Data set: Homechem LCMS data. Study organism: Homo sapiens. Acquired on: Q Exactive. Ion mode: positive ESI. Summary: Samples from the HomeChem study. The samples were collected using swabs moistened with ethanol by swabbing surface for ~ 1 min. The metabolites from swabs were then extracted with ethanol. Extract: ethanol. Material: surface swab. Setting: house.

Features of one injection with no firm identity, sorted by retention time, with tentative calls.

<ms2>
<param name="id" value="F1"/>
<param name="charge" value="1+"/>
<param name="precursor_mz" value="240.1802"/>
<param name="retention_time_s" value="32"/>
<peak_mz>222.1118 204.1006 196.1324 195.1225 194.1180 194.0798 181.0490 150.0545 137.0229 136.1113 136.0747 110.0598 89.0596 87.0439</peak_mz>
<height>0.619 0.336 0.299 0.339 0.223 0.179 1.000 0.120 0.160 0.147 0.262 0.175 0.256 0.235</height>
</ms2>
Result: Losses from the precursor: C2H7N to 195.1225. The ion is C10H26NO5+. This scan alone may not settle the call.

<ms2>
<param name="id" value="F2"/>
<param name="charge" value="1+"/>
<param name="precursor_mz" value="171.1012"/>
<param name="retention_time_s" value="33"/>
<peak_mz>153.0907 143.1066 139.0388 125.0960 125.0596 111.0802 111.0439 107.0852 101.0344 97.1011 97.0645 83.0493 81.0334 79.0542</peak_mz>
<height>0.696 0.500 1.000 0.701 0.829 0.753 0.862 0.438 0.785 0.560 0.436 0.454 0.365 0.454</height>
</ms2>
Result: Losses from the precursor: H2O to 153.0907, C2H6O to 125.0596, C2H4O2 to 111.0802, C2H2O3 to 97.1011. Assigned ions: 153.0907 C9H13O2+, 143.1066 C8H15O2+, 125.0596 C7H9O2+, 111.0802 C7H11O+, 111.0439 C6H7O2+, 97.1011 C7H13+. Ion C9H15O3+, likely [M+H]+ of C9H14O3; structure open.
Chance of each structure for C9H14O3 [M+H]+: 16% 4-hydroxybut-2-enyl 2-methylbut-2-enoate, CC=C(C)C(=O)OCC=CCO | 6% 4-hydroxybut-2-enyl 3-methylbut-2-enoate, CC(C)=CC(=O)OCC=CCO | 78% none of these

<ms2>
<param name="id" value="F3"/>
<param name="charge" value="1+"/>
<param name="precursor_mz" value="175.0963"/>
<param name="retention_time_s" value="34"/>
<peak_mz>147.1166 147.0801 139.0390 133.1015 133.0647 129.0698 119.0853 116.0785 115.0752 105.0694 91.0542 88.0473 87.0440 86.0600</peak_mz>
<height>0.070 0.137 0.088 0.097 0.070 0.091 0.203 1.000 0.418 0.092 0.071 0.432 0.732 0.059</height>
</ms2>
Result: Losses from the precursor: C2H4O2 to 115.0752. Fragments: 115.0752 C6H11O2+, 87.0440 C4H7O2+. Ion C8H15O4+, likely [M+H]+ of C8H14O4; structure open.

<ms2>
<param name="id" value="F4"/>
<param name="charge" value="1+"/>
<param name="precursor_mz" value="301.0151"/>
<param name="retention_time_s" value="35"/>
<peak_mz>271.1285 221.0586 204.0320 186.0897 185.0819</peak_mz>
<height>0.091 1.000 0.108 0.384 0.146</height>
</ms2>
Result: Losses from the precursor: SO3 to 221.0586. Formula candidates: C10H10ClN4O3S+ (83% of fragment height).

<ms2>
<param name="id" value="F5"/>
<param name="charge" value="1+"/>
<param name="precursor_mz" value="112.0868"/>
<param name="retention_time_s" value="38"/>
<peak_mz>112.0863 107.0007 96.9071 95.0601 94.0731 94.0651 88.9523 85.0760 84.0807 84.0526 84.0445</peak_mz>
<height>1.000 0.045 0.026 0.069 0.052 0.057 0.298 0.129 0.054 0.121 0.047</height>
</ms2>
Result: Losses from the precursor: NH3 to 95.0601, HCN to 85.0760. Fragments: 95.0601 C5H7N2+, 85.0760 C4H9N2+. Ion C5H10N3+, likely [M+H]+ of C5H9N3; structure open.

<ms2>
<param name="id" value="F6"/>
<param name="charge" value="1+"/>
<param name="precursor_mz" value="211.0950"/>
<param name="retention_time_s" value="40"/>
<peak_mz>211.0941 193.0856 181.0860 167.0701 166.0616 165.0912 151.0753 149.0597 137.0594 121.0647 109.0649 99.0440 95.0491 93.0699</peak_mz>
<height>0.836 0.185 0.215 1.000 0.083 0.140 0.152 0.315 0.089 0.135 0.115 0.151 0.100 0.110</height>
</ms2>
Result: Losses from the precursor: H2O to 193.0856. Low-mass fragments fit 165.0912 C10H13O2+, 121.0647 C8H9O+, 109.0649 C7H9O+, 99.0440 C5H7O2+, 95.0491 C6H7O+, 93.0699 C7H9+. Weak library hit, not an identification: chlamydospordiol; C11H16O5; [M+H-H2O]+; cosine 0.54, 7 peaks. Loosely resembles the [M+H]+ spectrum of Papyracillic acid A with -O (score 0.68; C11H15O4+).

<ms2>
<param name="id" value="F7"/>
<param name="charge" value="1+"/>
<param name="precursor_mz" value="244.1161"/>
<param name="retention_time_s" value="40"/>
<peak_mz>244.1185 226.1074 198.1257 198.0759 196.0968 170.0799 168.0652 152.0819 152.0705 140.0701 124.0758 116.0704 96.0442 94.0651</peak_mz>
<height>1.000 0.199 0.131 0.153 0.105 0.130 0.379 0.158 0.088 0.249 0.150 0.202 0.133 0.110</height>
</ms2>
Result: Main product ions: 168.0652 C8H10NO3+, 140.0701 C7H10NO2+. Ion C11H18NO5+, likely [M+H]+ of C11H17NO5; structure open.

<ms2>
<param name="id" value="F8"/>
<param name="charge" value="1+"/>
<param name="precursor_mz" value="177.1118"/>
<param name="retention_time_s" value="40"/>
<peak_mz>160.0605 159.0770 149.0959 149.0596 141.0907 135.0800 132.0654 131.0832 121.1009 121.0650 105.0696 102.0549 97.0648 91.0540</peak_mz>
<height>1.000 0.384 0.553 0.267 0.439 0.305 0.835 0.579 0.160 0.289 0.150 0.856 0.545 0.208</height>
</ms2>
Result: Losses from the precursor: 2 H2O to 141.0907. Assigned ions: 141.0907 C8H13O2+, 105.0696 C8H9+, 97.0648 C6H9O+, 91.0540 C7H7+. Best ion formula, uncertain: C8H17O4+. Some main peaks are unassigned, so the spectrum may be mixed.

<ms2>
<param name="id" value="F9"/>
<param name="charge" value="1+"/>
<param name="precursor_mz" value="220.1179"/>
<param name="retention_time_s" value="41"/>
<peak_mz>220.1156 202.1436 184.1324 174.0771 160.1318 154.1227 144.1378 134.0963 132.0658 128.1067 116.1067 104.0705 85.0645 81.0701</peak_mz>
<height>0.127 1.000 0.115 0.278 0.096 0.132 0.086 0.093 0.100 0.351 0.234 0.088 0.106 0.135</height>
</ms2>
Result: Losses from the precursor: C2H6O to 174.0771. The ion is C9H18NO5+. This scan alone may not settle the call.

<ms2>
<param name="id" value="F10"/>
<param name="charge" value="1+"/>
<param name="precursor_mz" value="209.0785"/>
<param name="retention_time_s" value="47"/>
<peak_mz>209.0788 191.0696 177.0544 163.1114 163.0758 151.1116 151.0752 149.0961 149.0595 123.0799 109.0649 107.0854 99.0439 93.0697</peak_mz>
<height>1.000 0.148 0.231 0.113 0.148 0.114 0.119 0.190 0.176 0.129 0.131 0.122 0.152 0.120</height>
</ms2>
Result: Ion C9H14NaO4+, likely [M+Na]+ of C9H14O4; structure open. This ion alone may not settle the call.

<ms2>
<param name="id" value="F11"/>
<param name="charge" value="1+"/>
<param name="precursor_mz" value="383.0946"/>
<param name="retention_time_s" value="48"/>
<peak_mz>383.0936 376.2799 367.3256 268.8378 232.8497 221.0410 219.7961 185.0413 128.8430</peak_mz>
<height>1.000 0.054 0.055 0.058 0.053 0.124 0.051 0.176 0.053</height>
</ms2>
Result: Losses from the precursor: C6H10O5 to 221.0410. Assigned ions: 221.0410 C9H10NaO5+, 185.0413 C6H10NaO5+. Best ion formula, uncertain: C15H20NaO10+.

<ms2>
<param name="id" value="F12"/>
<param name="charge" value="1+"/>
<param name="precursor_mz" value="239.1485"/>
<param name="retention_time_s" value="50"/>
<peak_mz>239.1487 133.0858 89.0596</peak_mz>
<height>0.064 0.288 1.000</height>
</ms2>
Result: Likely pentaethylene glycol, OCCOCCOCCOCCOCCO (C10H22O6, [M+H]+). Class: Organooxygen compounds.
Chance of each structure for C10H22O6 [M+H]+: 88% pentaethylene glycol, OCCOCCOCCOCCOCCO | 12% none of these

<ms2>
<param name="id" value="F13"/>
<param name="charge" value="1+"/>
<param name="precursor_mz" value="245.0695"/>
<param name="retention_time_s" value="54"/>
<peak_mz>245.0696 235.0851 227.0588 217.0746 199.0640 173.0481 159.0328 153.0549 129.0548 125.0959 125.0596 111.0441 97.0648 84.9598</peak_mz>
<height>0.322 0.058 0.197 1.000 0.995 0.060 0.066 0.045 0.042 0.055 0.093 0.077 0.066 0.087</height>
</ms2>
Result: Reads as metal adduct ion.

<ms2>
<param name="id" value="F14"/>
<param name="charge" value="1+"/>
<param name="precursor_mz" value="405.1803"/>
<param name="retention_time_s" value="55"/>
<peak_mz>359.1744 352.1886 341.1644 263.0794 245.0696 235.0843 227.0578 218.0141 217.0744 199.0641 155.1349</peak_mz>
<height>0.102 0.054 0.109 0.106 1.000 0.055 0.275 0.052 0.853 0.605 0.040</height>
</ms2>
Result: Losses from the precursor: CH2O2 to 359.1744, CH2O2 + H2O to 341.1644. Formula candidates: C16H29N4O6S+ (87% of fragment height).

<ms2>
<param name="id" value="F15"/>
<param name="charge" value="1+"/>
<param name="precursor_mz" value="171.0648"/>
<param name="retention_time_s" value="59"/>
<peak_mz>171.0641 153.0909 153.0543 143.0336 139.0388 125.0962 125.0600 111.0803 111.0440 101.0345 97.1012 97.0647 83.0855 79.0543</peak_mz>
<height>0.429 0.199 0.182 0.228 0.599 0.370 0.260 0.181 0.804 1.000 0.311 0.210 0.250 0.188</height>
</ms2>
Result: Losses from the precursor: C2H4 to 143.0336, CH4O to 139.0388, CH2O2 to 125.0600, C2H4O2 to 111.0440. Main product ions: 139.0388 C7H7O3+, 111.0440 C6H7O2+. Ion C8H11O4+, likely [M+H]+ of C8H10O4; structure open.
